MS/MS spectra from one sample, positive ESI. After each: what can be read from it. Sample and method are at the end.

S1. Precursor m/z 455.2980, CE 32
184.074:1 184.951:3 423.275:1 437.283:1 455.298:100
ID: Ion formula probably C23H44NaO7+. Retention time: 16.1 min.

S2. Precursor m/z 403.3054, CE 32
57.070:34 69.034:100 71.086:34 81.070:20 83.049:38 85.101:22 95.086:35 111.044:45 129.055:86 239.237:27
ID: Tentatively Span 40, CCCCCCCCCCCCCCCC(=O)OCC(O)C1OCC(O)C1O or a related isomer (C22H42O6, [M+H]+). Class: Fatty Acyls. Estimated probability 0.66. Retention time: 16.1 min.
Ranked candidates: Span 40, CCCCCCCCCCCCCCCC(=O)OCC(O)C1OCC(O)C1O as [M+H]+, p=0.66 | CCCCCCCCCCCCCCCC(=O)OC(C(O)CO)C(O)C(O)CO as [M+H-H2O]+, p=0.07 | CCCCCCCCCCCCCCCC(=O)OC(CO)C(O)C(O)C(O)CO as [M+H-H2O]+, p=0.06 | 2,3,4,5,6-pentahydroxyhexyl hexadecanoate, CCCCCCCCCCCCCCCC(=O)OCC(O)C(O)C(O)C(O)CO as [M+H-H2O]+, p=0.05 | CCCCCCCCCCCCCCCC(=O)OC(CO)C1OCC(O)C1O as [M+H]+, p=0.04 | not listed, p=0.12
Peak formulas, by exact mass: 239.237: C16H31O+ | 129.055: C6H9O3+ | 111.044: C6H7O2+ | 95.086: C7H11+ | 85.101: C6H13+ | 83.049: C5H7O+ | 81.070: C6H9+ | 71.086: C5H11+ | 69.034: C4H5O+ | 57.070: C4H9+

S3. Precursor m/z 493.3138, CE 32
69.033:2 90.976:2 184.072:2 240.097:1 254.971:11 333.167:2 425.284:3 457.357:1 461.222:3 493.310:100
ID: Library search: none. Formula: undetermined. By mass alone: 69.033 C4H5O+. Retention time: 16.1 min.

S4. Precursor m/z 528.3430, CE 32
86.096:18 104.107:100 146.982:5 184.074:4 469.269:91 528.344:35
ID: Probably LPC O-18:2, C26H52NO6P, as [M+Na]+. Estimated probability 0.83. Retention time: 16.1 min.
Peak formulas, by exact mass: 528.344: precursor | 469.269: C23H43NaO6P+ loss of C3H9N | 146.982: C2H5NaO4P+ | 104.107: C5H14NO+ | 86.096: C5H12N+

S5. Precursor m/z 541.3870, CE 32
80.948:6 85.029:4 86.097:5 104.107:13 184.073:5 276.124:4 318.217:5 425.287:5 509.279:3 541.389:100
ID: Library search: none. Formula: undetermined. By mass alone: 104.107 C5H14NO+, 86.097 C5H12N+, 85.029 C4H5O2+. Possible markers: 104.107 (choline). Retention time: 16.1 min.

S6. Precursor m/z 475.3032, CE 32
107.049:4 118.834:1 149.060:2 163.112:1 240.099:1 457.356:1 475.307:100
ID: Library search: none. Candidate ion formulas, none certain: C26H44NaO6+ (score 0.69, explains 77%). If right, neutral C26H44O6, [M+Na]+. Under C26H44NaO6+: assigned ions: 163.112 C11H15O+, 149.060 C9H9O2+, 107.049 C7H7O+. Retention time: 16.1 min.

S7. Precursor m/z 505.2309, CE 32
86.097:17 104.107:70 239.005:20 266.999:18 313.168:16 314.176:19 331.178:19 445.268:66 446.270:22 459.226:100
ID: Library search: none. Formula: undetermined. Mass differences fit CH2O2 to 459.226. By mass alone: 104.107 C5H14NO+, 86.097 C5H12N+. Possible markers: 104.107 (choline). Retention time: 16.1 min.

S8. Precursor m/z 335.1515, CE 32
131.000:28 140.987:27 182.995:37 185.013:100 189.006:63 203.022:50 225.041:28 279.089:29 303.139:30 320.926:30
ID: Likely nickel adduct ion: NiC16H27N3O+. A better scan would help confirm this. Estimated probability 0.75. The spectrum may be mixed. Retention time: 16.1 min.

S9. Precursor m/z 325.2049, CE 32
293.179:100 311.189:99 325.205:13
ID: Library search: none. Candidate ion formulas, none certain: C15H33O5S+ (score 0.42, explains 60%). Mass differences fit CH4O to 293.179. Retention time: 16.1 min.

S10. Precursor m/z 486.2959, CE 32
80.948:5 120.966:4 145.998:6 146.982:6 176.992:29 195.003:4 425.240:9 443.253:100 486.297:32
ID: Probably LPE O-18:2, C23H46NO6P, as [M+Na]+. Estimated probability 0.90. Retention time: 16.1 min.
Peak formulas, by exact mass: 486.297: precursor | 443.253: C21H41NaO6P+ loss of C2H5N | 195.003: C3H9NaO6P+ | 176.992: C3H7NaO5P+ | 146.982: C2H5NaO4P+ | 145.998: C2H6NNaO3P+

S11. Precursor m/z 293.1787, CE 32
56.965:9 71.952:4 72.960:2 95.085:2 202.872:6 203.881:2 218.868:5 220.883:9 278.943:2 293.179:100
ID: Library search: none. Formula: undetermined. By mass alone: 95.085 C7H11+. Retention time: 16.1 min.

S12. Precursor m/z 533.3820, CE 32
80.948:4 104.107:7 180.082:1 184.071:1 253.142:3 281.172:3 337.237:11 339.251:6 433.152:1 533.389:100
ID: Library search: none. Formula: undetermined. By mass alone: 104.107 C5H14NO+. Possible markers: 104.107 (choline). Retention time: 16.1 min.

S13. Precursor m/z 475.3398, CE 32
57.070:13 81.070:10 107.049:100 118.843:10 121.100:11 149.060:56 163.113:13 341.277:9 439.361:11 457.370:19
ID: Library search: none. Formula: undetermined. By mass alone: 107.049 C7H7O+, 81.070 C6H9+, 57.070 C4H9+. The spectrum may be mixed. Retention time: 16.1 min.

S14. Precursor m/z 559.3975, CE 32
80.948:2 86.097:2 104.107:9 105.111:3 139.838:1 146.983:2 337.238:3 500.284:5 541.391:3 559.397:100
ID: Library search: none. Formula: undetermined. By mass alone: 104.107 C5H14NO+, 86.097 C5H12N+. Possible markers: 104.107 (choline). Retention time: 16.1 min.

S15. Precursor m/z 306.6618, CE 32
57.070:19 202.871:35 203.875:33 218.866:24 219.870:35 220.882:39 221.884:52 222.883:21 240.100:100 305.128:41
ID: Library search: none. Formula: undetermined. By mass alone: 57.070 C4H9+. The spectrum may be mixed. Retention time: 16.1 min.

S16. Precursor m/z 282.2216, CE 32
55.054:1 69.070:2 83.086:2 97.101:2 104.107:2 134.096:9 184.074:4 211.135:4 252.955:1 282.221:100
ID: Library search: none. Formula: undetermined. By mass alone: 134.096 C9H12N+, 104.107 C5H14NO+, 97.101 C7H13+, 83.086 C6H11+, 69.070 C5H9+, 55.054 C4H7+. Possible markers: 104.107 (choline). The spectrum may be mixed. Retention time: 16.2 min.

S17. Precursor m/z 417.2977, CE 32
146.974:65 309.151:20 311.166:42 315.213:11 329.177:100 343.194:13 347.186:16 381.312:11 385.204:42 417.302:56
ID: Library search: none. Formula: undetermined. Retention time: 16.2 min.

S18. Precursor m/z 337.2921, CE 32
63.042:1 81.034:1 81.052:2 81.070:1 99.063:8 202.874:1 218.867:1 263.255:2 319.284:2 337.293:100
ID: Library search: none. Formula: undetermined. By mass alone: 81.070 C6H9+, 81.034 C5H5O+. Retention time: 16.2 min.

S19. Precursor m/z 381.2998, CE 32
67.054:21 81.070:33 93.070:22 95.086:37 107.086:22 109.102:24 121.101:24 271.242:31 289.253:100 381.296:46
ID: Ion C23H41O4+, likely [M+H]+ of C23H40O4; structure open. Class: Glycerolipids. Estimated probability 0.97. Retention time: 16.2 min.
Peak formulas, by exact mass: 381.296: precursor | 289.253: C20H33O+ loss of C3H8O3 | 271.242: C20H31+ | 121.101: C9H13+ | 109.102: C8H13+ | 107.086: C8H11+ | 95.086: C7H11+ | 93.070: C7H9+ | 81.070: C6H9+ | 67.054: C5H7+

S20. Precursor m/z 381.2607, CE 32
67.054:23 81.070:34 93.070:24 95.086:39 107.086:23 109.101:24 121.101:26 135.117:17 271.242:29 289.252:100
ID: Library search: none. Formula: undetermined. By mass alone: 135.117 C10H15+, 121.101 C9H13+, 109.101 C8H13+, 107.086 C8H11+, 95.086 C7H11+, 93.070 C7H9+, 81.070 C6H9+, 67.054 C5H7+. The spectrum may be mixed. Retention time: 16.2 min.

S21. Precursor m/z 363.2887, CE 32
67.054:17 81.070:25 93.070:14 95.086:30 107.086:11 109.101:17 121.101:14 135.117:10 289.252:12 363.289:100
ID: Ion C23H39O3+, likely [M+H-H2O]+ of C23H40O4; structure open. Estimated probability 0.73. Retention time: 16.2 min.
Peak formulas, by exact mass: 363.289: precursor | 289.252: C20H33O+ loss of C3H6O2 | 135.117: C10H15+ | 121.101: C9H13+ | 109.101: C8H13+ | 107.086: C8H11+ | 95.086: C7H11+ | 93.070: C7H9+ | 81.070: C6H9+ | 67.054: C5H7+

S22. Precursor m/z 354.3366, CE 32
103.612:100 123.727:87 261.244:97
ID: Ion formula probably C22H44NO2+. Another ion of the same compound would help confirm this. The spectrum may be mixed. Retention time: 16.2 min.

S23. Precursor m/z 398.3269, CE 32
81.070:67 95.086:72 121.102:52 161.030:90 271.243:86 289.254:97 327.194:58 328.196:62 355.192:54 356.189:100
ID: Ion formula probably C23H44NO4+. Estimated probability 0.86. Retention time: 16.2 min.
Peak formulas, by exact mass: 289.254: C20H33O+ | 271.243: C20H31+ | 121.102: C9H13+ | 95.086: C7H11+ | 81.070: C6H9+

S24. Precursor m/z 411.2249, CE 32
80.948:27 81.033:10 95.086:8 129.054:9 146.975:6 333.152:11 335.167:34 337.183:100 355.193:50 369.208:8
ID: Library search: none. Formula: undetermined. By mass alone: 95.086 C7H11+, 81.033 C5H5O+. Retention time: 16.2 min.

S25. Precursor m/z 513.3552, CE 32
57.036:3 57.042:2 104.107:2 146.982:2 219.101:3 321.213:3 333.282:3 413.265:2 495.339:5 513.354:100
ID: Composition C30H50NaO5+; not identified further. Another ion of the same compound would help confirm this. Retention time: 16.2 min.

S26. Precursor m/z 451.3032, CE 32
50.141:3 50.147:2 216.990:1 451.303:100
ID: Composition C24H44NaO6+; not identified further. Another ion of the same compound would help confirm this. Retention time: 16.2 min.

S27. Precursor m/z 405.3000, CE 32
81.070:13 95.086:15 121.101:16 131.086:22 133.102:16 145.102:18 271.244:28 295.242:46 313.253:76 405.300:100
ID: Ion C25H41O4+, likely [M+H]+ of C25H40O4; structure open. Estimated probability 0.89. Retention time: 16.2 min.
Peak formulas, by exact mass: 405.300: precursor | 313.253: C22H33O+ loss of C3H8O3 | 295.242: C22H31+ | 145.102: C11H13+ | 133.102: C10H13+ | 131.086: C10H11+ | 121.101: C9H13+ | 95.086: C7H11+ | 81.070: C6H9+

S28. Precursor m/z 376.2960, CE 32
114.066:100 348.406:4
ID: Ion formula probably C22H38N3O2+. Estimated probability 0.82. The spectrum may be mixed. Retention time: 16.2 min.
Ranked candidates for C22H34N2O2 [M+NH4]+: Ipenoxazone, CC(C)CC1C(c2ccccc2)OC(=O)N1CCCN1CCCCCC1, p=0.23 | not listed, p=0.77
Peak formulas, by exact mass: 114.066: C4H8N3O+

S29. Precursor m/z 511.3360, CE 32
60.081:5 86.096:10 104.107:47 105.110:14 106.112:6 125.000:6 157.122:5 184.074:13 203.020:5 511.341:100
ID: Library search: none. Candidate ion formulas, none certain: C25H48N2NaO7+ (score 0.15, explains 73%). By mass alone: 157.122 C9H17O2+, 104.107 C5H14NO+, 86.096 C5H12N+, 60.081 C3H10N+. Possible markers: 104.107 (choline). Retention time: 16.2 min.

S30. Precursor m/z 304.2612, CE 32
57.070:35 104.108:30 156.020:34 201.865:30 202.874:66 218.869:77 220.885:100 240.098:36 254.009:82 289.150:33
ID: Composition C18H35NNaO+; not identified further. Another ion of the same compound would help confirm this. Some main peaks are unassigned, so the spectrum may be mixed. The spectrum may be mixed. Retention time: 16.2 min.

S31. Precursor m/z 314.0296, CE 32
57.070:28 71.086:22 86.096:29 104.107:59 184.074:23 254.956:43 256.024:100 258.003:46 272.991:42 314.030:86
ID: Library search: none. Formula: undetermined. Mass differences fit C3H9N to 254.956. By mass alone: 104.107 C5H14NO+, 86.096 C5H12N+, 71.086 C5H11+, 57.070 C4H9+. Possible markers: 104.107 (choline). Retention time: 16.3 min.

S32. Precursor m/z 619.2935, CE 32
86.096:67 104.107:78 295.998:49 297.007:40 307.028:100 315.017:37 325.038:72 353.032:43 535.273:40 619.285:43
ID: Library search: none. Formula: undetermined. By mass alone: 104.107 C5H14NO+, 86.096 C5H12N+. Possible markers: 104.107 (choline). Retention time: 16.3 min.

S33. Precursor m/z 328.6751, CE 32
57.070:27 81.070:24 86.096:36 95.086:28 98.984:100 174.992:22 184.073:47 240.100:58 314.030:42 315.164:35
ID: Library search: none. Formula: undetermined. By mass alone: 95.086 C7H11+, 86.096 C5H12N+, 81.070 C6H9+, 57.070 C4H9+. Retention time: 16.3 min.

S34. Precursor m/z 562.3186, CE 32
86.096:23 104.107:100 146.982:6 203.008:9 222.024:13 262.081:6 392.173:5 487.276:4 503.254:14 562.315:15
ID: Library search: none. Formula: undetermined. By mass alone: 104.107 C5H14NO+, 86.096 C5H12N+. Possible markers: 104.107 (choline). The spectrum may be mixed. Retention time: 16.3 min.

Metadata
Species: Homo sapiens
Instrument: Thermo Q Exactive HF-X Orbitrap
Study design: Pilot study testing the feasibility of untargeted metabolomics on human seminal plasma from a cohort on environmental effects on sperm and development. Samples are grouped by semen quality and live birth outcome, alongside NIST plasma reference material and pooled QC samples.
Sample: run type: standard; material: NIST SRM 1950 blood plasma; chromatography: Reversed phase; Acquity UPLC HSS T3 C18 (100 x 2.1mm, 1.8um)
Dataset: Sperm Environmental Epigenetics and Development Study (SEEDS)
